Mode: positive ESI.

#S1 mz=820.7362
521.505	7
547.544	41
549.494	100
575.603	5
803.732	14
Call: Ion formula C51H98NO6+; adduct and structure open. This scan alone may not settle the call. It comes off at 27.4 min.

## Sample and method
Source given for the study: soil microbial community
Instrument: LTQ Orbitrap Velos Pro
Study design: Arid grassland soil was dried at 45 C for 7 days to simulate summer drought, then wet to 19% water content. The soil lipidome was profiled over the first 180 min after wet-up, compared with the dry soil at 0 min.
Sample: treatment: rewetting with water to 19% gravimetric water; material: arid grassland soil; method: LC-MS/MS positive mode, reversed-phase lipidomics; time: 180 min after wet-up
Project: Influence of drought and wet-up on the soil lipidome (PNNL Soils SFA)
Tags: soil lipidomics, drought, wet-up
